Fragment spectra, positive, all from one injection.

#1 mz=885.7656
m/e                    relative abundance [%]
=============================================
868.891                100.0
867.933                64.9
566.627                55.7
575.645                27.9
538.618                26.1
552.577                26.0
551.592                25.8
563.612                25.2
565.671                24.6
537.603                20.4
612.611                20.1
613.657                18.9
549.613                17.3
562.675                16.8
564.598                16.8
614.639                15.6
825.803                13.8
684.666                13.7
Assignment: Ion formula probably C55H101N2O6+. This ion alone may not settle the call. It comes off at 1616 s.

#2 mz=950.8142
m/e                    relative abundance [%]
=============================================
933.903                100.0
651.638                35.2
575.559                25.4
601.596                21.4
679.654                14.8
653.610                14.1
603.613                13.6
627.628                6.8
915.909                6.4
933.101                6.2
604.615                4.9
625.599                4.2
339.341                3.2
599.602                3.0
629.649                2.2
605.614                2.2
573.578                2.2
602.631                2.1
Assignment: Ion formula probably C61H108NO6+. This scan alone may not settle the call. It comes off at 1657 s.

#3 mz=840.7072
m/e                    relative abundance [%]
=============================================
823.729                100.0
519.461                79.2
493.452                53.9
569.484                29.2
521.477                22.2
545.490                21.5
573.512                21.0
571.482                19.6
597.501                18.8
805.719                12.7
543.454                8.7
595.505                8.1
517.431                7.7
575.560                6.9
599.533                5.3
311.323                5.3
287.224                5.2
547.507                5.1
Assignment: Ion formula probably C53H94NO6+. It comes off at 1573 s.

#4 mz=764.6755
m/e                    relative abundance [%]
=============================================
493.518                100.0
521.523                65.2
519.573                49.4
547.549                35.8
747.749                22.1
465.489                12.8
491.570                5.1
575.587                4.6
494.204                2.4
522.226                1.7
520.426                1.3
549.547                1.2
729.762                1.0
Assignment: Ion formula probably C47H90NO6+. It comes off at 1565 s.

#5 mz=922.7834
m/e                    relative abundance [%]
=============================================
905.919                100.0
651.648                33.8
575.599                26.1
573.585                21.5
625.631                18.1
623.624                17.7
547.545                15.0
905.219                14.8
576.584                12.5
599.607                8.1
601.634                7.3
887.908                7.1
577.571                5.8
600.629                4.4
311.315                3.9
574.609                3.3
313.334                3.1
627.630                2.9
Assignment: Ion formula probably C59H104NO6+. It comes off at 1629 s.

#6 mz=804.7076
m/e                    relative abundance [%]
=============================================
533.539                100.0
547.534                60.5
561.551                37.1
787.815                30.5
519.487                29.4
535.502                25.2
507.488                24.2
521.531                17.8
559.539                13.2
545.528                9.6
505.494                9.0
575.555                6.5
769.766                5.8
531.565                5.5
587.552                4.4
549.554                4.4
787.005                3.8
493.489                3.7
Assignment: Ion formula probably C50H94NO6+. It comes off at 1596 s.

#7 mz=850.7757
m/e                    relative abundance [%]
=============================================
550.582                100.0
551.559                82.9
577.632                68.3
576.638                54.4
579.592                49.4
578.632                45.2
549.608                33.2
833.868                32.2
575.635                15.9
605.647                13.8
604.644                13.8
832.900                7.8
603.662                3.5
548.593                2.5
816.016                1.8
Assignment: Ion formula probably C53H102NO6+. What was isolated is the M+2 isotope of that ion. It comes off at 1664 s.

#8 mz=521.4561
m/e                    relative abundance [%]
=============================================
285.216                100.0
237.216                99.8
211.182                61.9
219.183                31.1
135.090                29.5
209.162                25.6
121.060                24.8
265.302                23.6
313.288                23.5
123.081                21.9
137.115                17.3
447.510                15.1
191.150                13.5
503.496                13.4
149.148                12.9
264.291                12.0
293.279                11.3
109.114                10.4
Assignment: Ion formula probably C33H61O4+. This scan alone may not settle the call. Much of the strong signal is not assigned to this ion. It comes off at 1604 s.

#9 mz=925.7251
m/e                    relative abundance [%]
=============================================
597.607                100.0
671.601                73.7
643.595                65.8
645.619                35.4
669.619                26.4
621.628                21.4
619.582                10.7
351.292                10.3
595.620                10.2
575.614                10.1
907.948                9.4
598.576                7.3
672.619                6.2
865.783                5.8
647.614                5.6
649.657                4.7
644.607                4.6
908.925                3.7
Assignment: The ion is C59H98NaO6+. This scan alone may not settle the call. It comes off at 1623 s.

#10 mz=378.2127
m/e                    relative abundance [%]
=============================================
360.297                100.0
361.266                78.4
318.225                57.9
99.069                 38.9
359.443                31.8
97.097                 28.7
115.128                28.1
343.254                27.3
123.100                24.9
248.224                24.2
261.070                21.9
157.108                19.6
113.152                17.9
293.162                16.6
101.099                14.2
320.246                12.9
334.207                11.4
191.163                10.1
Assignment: Fragments with one fitting formula: 157.108 C6H13N4O+. No confident formula. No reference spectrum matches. It comes off at 1560 s.

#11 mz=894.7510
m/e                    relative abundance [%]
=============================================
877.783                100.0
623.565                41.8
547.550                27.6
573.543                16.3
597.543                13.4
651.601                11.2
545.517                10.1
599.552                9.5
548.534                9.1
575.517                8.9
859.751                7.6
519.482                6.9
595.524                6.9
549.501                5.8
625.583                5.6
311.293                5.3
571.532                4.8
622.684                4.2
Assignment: Ion formula probably C57H100NO6+. This scan alone may not settle the call. It comes off at 1599 s.

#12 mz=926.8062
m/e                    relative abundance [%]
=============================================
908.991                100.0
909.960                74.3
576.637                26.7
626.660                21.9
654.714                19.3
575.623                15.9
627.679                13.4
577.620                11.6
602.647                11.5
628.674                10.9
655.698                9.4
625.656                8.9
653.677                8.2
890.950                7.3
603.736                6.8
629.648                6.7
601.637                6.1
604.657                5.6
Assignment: Ion formula probably C59H106NO6+. What was isolated is the M+2 isotope of that ion. It comes off at 1655 s.

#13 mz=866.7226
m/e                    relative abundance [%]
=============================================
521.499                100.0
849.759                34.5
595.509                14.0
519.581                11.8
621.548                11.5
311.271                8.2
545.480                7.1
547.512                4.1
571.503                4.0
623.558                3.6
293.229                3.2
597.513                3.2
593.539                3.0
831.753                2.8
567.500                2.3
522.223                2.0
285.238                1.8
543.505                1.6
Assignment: Ion formula probably C55H96NO6+. It comes off at 1582 s.

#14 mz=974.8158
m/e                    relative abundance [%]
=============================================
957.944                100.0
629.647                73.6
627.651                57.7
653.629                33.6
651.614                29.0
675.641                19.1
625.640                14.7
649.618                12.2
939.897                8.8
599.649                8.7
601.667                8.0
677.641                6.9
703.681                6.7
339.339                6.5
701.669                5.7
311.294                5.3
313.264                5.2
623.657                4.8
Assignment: Ion formula probably C63H108NO6+. It comes off at 1653 s.

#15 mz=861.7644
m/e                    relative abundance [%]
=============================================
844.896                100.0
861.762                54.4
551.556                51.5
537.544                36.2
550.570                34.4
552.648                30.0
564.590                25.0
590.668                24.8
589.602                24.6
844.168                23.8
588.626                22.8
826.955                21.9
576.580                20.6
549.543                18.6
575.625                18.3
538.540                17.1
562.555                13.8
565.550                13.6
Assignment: The ion is C53H101N2O6+. This ion alone may not settle the call. It comes off at 1638 s.

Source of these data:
Organism: Homo sapiens
Acquired on: LTQ Orbitrap Velos
Sample: method: lipidomics LC-MS/MS positive mode, LTQ Orbitrap Velos; extract: chloroform/methanol lipid phase (MPLEx); material: hepatocarcinoma cell line cells; treatment: Ebola virus infection; time: 24 h
Study: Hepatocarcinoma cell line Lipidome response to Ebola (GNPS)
Keywords: omics, lipidomics, Ebola
